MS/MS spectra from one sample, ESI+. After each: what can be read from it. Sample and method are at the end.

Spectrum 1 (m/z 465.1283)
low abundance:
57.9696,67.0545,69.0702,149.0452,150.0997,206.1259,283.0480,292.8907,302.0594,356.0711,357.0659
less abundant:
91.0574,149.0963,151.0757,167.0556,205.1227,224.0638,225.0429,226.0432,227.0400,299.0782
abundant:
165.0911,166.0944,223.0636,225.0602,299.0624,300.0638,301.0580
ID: Small ions: 151.0757 C9H11O2+, 149.0963 C10H13O+, 69.0702 C5H9+, 67.0545 C5H7+. No confident formula. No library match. RT = 6.4 min

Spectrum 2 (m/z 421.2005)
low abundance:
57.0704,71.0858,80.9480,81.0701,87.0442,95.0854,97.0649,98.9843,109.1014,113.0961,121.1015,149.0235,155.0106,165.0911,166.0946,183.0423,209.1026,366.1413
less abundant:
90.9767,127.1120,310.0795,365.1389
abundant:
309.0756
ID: Tentative composition C26H29O5+. RT = 6.6 min.
Peak formulas, by exact mass: m/z 365.1389 C22H21O5+ (C4H8 lost); m/z 309.0756 C18H13O5+; m/z 165.0911 C10H13O2+; m/z 149.0235 C8H5O3+; m/z 127.1120 C8H15O+; m/z 121.1015 C9H13+; m/z 113.0961 C7H13O+; m/z 109.1014 C8H13+; m/z 97.0649 C6H9O+; m/z 95.0854 C7H11+; m/z 87.0442 C4H7O2+; m/z 81.0701 C6H9+; m/z 71.0858 C5H11+; m/z 57.0704 C4H9+

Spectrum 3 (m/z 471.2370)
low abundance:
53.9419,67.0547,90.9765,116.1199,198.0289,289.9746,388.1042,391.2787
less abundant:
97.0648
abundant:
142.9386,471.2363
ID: Small ions: 97.0648 C6H9O+, 67.0547 C5H7+. No confident formula. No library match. RT = 7.0 min

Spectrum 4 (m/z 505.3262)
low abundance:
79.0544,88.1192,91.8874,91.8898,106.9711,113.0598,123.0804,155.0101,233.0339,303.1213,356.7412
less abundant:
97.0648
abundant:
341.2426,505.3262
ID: Small ions: 123.0804 C8H11O+, 113.0598 C6H9O2+, 97.0648 C6H9O+, 79.0544 C6H7+. No confident formula. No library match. RT = 7.1 min

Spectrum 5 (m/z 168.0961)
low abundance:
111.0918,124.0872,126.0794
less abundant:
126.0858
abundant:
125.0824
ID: Likely formula C7H10N4O ([M+H]+, ion C7H11N4O+). The selected precursor is its M+1 isotope peak. RT = 8.1 min
